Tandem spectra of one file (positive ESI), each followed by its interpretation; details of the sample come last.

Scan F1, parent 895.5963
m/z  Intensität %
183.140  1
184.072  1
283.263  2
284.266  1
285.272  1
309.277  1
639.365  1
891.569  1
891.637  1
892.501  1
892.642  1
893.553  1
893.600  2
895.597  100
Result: Best ion formula, uncertain: C44H88NaO16+. Another ion of the same compound would help confirm this. Retention 7.3 min.

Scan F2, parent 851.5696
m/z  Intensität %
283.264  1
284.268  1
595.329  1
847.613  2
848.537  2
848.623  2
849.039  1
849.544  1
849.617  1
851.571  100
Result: Best ion formula, uncertain: C42H84NaO15+. Another ion of the same compound would help confirm this. Retention 7.3 min.

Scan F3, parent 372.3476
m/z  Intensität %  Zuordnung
88.076  20  C4H10NO+
106.086  86  C4H12NO2+
311.297  20
312.297  4
354.335  10  C22H44NO2+ (loss of H2O)
370.301  9
372.348  100  precursor
Result: Likely N,N-bis(2-hydroxyethyl)octadecanamide, CCCCCCCCCCCCCCCCCC(=O)N(CCO)CCO or a close isomer (C22H45NO3, [M+H]+). Class: Fatty Acyls. Confidence 0.77. Retention 7.1 min.
Chance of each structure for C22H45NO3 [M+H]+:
N,N-bis(2-hydroxyethyl)octadecanamide, CCCCCCCCCCCCCCCCCC(=O)N(CCO)CCO: 0.77
none of these: 0.23

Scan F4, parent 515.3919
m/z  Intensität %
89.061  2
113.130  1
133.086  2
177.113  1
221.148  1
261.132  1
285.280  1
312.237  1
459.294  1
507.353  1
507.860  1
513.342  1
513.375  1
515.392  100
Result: Best ion formula, uncertain: C27H56NaO7+. A better scan would help confirm this. Retention 7.3 min.

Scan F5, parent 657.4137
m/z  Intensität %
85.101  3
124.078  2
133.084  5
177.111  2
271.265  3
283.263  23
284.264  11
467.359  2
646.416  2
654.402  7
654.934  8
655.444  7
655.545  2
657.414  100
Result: Small ions: 85.101 C6H13+. Retention 7.1 min.

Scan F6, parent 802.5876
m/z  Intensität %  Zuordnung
89.058  10
133.085  8
283.263  100  C18H35O2+
284.267  14
309.276  4
551.307  9
741.528  10
786.577  4
802.591  46  precursor
Result: Best ion formula, uncertain: C40H84NO14+. Another ion of the same compound would help confirm this. Confidence 0.75. Retention 7.3 min.

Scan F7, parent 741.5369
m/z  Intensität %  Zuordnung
89.060  6  C4H9O2+
133.084  8
283.263  100  C18H35O2+
284.267  20
741.539  14  precursor
Result: [M+H]+ of C38H76O13; a weak lead is CCCCCCCCCCCCCCCC(=O)OCCOCCOCCOCCOCCOCCOCCOCCOCCOCCOCCO or something close to it. A better scan would help confirm this. Confidence 0.61. Retention 7.3 min.
Chance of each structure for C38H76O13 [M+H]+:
CCCCCCCCCCCCCCCC(=O)OCCOCCOCCOCCOCCOCCOCCOCCOCCOCCOCCO: 0.61
none of these: 0.39

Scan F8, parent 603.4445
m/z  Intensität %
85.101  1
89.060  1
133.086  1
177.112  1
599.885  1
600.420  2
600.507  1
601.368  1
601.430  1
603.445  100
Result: Best ion formula, uncertain: C31H64NaO9+. Another ion of the same compound would help confirm this. Retention 7.2 min.

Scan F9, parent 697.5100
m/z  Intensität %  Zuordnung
89.059  6  C4H9O2+
133.086  8  C6H13O3+
283.263  100  C18H35O2+
284.267  20
697.509  13  precursor
Result: [M+H]+ of C36H72O12; a weak lead is CCCCCCCCCCCCCCCC(=O)OCCOCCOCCOCCOCCOCCOCCOCCOCCOCCO or something close to it. Class: Fatty Acyls. Confidence 0.64. Retention 7.3 min.
Chance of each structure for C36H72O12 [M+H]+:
CCCCCCCCCCCCCCCC(=O)OCCOCCOCCOCCOCCOCCOCCOCCOCCOCCO: 0.64
none of these: 0.36

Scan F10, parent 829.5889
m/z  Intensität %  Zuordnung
89.060  9  C4H9O2+
133.087  7  C6H13O3+
177.112  11  C8H17O4+
283.263  100  C18H35O2+
284.266  13
311.298  5
825.580  12
826.521  9
827.026  10
827.538  6
829.588  16  precursor
Result: Best ion formula, uncertain: C42H85O15+. Another ion of the same compound would help confirm this. Confidence 0.66. Retention 7.3 min.

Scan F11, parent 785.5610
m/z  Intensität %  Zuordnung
89.059  6  C4H9O2+
133.084  8
177.112  4  C8H17O4+
283.263  100  C18H35O2+
284.266  25
782.496  4
785.558  19  precursor
Result: [M+H]+ of C40H80O14; a weak lead is CCCCCCCCCCCCCCCC(=O)OCCOCCOCCOCCOCCOCCOCCOCCOCCOCCOCCOCCO or something close to it. Confidence 0.66. Retention 7.3 min.
Chance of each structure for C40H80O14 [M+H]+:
CCCCCCCCCCCCCCCC(=O)OCCOCCOCCOCCOCCOCCOCCOCCOCCOCCOCCOCCO: 0.66
none of these: 0.34

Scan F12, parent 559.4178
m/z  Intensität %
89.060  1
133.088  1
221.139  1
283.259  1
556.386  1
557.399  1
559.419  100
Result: Best ion formula, uncertain: C29H60NaO8+. A better scan would help confirm this. Retention 7.2 min.

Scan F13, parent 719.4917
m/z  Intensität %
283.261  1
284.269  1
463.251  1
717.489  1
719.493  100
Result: [M+Na]+ of C36H72O12; a weak lead is CCCCCCCCCCCCCCCC(=O)OCCOCCOCCOCCOCCOCCOCCOCCOCCOCCO or something close to it. Retention 7.3 min.

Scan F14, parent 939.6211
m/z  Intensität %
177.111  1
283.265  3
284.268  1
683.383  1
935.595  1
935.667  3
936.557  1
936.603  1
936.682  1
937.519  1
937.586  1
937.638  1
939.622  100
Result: Best ion formula, uncertain: C46H92NaO17+. A better scan would help confirm this. Retention 7.2 min.

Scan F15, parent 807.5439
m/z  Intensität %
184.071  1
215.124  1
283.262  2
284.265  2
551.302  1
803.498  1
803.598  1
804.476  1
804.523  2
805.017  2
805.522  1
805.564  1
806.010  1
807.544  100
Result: Best ion formula, uncertain: C40H80NaO14+. Retention 7.3 min.
